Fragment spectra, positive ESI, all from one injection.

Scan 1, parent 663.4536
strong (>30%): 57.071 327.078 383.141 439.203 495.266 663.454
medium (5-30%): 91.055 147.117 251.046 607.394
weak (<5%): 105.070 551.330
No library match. Formula candidates: C44H59N2O3+ 0.20. By mass alone: 147.117 C11H15+, 91.055 C7H7+, 57.071 C4H9+. Retention 14.7 min.

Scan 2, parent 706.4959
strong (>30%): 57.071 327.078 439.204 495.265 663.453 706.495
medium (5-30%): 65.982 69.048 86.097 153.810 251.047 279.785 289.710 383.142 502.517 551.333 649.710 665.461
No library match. Formula candidates: C46H64N3O3+ 0.21. By mass alone: 86.097 C5H12N+, 57.071 C4H9+. Retention 14.7 min.

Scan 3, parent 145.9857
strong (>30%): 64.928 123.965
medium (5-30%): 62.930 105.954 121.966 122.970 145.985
Reads as inorganic or metal-containing ion. Estimated probability 0.80. Retention 14.8 min.

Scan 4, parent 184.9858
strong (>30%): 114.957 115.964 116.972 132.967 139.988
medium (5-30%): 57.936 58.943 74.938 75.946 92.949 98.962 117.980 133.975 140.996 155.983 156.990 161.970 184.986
Reads as inorganic or metal-containing ion. Estimated probability 0.80. Retention 14.8 min.

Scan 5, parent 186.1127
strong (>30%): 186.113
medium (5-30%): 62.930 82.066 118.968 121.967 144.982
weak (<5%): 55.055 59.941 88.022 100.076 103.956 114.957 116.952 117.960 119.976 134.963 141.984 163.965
Reads as inorganic or metal-containing ion. This scan alone may not settle the call. Estimated probability 0.72. Retention 14.8 min.

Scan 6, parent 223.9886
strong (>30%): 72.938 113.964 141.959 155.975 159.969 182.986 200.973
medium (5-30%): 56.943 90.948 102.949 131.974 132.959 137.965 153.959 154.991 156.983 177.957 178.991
Reads as inorganic or metal-containing ion. Estimated probability 0.80. Retention 14.8 min.

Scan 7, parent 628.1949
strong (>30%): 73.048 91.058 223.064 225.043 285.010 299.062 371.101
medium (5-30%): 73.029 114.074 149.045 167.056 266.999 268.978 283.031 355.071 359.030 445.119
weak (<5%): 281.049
Reads as siloxane background ion. Estimated probability 0.95. Retention 15.0 min.

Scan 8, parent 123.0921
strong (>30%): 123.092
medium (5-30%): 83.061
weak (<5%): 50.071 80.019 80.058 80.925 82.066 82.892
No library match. No confident formula. By mass alone: 83.061 C4H7N2+, 82.066 C5H8N+. Retention 15.0 min.

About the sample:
Sample origin: Mus musculus domesticus
Instrument: Q Exactive
Study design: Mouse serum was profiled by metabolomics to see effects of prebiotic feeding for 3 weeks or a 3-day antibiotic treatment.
Material: serum
Data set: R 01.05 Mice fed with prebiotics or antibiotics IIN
